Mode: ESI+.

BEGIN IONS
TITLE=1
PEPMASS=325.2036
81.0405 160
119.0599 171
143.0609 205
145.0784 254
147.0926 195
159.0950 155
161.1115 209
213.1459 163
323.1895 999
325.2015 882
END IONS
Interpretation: Low-mass fragments fit 143.0609 C9H7N2+, 119.0599 C7H7N2+. Retention 6.4 min.

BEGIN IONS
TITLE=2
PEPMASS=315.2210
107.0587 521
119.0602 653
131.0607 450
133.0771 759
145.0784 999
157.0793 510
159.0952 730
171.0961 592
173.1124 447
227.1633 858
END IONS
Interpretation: Unknown. Retention 6.3 min.

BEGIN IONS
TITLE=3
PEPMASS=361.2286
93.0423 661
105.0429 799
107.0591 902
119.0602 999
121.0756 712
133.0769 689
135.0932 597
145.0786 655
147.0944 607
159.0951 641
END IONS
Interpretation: Low-mass fragments fit 119.0602 C7H7N2+. Retention 5.8 min.

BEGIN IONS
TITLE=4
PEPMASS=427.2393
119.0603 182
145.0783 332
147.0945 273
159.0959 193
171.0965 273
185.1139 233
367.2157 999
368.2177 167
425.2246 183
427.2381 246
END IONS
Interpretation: Low-mass fragments fit 119.0603 C7H7N2+. Retention 6.0 min.

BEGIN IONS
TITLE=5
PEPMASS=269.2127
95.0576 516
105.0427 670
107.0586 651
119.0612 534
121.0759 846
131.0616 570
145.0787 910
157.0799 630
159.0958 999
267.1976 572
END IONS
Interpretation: Unassigned. Retention 6.0 min.

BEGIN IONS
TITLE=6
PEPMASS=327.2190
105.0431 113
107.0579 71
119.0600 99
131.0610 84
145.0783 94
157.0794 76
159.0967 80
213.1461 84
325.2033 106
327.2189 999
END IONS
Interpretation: Low-mass fragments fit 119.0600 C7H7N2+. Retention 6.1 min.

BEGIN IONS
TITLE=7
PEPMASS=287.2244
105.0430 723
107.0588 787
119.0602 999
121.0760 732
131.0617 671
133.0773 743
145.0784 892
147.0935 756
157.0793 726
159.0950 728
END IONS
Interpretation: Low-mass fragments fit 119.0602 C7H7N2+. Retention 5.9 min.

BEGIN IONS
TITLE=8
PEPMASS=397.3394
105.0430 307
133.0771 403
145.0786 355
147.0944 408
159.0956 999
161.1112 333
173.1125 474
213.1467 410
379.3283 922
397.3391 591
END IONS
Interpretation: Losses from the precursor: H2O to 379.3283. Retention 6.2 min.

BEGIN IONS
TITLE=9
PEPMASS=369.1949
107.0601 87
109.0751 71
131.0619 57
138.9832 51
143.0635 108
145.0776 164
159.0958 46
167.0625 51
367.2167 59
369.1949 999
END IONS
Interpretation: Low-mass fragments fit 107.0601 C6H7N2+. Retention 5.8 min.

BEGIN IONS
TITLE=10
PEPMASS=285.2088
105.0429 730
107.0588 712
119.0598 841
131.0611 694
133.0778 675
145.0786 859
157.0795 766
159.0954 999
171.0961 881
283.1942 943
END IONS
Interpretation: No annotation. Retention 6.5 min.

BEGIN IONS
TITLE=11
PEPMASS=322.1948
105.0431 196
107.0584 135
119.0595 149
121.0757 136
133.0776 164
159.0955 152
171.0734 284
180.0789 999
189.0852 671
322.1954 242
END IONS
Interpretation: No confident match or formula. Retention 5.7 min.

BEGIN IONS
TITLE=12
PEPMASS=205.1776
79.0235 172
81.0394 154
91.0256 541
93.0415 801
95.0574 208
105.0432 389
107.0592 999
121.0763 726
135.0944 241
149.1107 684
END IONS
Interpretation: Unassigned. Retention 5.9 min.

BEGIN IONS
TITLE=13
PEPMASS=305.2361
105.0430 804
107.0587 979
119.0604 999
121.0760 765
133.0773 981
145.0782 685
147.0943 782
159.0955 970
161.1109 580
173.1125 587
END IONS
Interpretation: Not annotated. Retention 5.9 min.

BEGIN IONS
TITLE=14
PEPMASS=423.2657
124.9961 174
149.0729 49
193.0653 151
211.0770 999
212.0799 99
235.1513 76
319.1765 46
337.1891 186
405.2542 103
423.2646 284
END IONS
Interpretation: Ion formula probably C26H35N2O3+. This scan alone may not settle the call. Retention 5.9 min.

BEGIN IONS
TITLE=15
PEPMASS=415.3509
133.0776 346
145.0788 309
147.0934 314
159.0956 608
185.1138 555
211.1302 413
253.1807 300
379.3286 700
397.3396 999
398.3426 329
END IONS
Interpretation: Losses from the precursor: H2O to 397.3396, 2 H2O to 379.3286. Retention 6.2 min.

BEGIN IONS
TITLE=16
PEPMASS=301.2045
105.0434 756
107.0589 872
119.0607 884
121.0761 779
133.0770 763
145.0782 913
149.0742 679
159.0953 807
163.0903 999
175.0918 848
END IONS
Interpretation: Low-mass fragments fit 119.0607 C7H7N2+. Retention 6.3 min.

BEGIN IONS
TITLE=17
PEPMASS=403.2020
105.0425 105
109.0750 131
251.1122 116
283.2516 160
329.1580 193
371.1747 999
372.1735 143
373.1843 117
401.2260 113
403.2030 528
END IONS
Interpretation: Losses from the precursor: CH4O to 371.1747. Retention 5.8 min.

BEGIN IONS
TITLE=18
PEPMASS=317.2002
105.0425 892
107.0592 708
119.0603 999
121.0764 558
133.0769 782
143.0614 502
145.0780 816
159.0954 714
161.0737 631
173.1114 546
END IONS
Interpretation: Low-mass fragments fit 119.0603 C7H7N2+. Retention 6.4 min.

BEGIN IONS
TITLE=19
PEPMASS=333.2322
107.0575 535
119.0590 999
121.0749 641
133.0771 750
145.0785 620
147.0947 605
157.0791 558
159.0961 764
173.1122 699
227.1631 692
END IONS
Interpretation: No confident match or formula. Retention 6.1 min.

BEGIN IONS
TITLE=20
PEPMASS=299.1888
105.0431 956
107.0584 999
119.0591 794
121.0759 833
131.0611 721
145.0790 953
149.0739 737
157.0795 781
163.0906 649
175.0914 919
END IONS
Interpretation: No annotation. Retention 6.0 min.

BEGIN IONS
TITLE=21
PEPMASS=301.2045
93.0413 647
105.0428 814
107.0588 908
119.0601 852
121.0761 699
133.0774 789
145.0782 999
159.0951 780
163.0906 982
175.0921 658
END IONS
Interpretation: Not annotated. Retention 5.9 min.

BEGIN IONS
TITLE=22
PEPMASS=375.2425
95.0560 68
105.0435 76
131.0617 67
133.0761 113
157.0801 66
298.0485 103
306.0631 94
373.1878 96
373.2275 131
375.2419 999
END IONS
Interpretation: Unknown. Retention 5.9 min.

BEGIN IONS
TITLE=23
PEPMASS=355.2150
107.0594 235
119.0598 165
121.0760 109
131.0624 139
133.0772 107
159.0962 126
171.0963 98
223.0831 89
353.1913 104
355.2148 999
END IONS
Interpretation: Low-mass fragments fit 119.0598 C7H7N2+. Retention 6.1 min.

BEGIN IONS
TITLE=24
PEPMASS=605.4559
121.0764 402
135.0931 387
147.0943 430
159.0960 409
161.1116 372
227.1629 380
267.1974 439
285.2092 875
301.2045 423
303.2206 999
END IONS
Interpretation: Not annotated. Retention 5.7 min.

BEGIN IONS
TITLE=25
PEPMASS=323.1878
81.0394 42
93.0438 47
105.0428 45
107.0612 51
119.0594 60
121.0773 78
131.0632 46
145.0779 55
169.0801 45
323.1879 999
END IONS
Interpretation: No annotation. Retention 6.5 min.

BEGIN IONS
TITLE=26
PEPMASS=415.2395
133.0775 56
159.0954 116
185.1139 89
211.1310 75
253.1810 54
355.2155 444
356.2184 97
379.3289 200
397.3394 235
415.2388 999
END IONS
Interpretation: No confident match or formula. Retention 6.2 min.

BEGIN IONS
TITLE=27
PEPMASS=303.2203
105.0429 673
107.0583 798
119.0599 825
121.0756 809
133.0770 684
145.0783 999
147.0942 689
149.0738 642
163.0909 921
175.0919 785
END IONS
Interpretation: Not annotated. Retention 6.2 min.

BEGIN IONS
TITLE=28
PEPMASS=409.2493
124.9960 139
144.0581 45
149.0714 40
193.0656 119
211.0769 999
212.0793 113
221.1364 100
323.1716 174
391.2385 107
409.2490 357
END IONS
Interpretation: Ion formula probably C25H33N2O3+. Retention 5.7 min.

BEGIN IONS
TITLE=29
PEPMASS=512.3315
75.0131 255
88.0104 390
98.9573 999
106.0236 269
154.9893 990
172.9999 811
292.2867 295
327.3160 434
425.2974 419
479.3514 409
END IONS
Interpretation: Not annotated. Retention 6.2 min.

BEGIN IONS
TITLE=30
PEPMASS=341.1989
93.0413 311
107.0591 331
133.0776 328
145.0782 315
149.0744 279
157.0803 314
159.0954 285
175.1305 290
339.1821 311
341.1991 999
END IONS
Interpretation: Not annotated. Retention 5.8 min.

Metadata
Species: Sarcophyton trocheliophorum
Mass spectrometer: maXis
Sample metadata: latitude and longitude as deposited: 7.08 N, 134.26 E; extract: dichloromethane-methanol (1:1); material: soft coral crude extract; setting: Turtle Cove; method: C18 reverse phase, ESI positive, maXis
Title: Sarcophyton coral samples from Palau
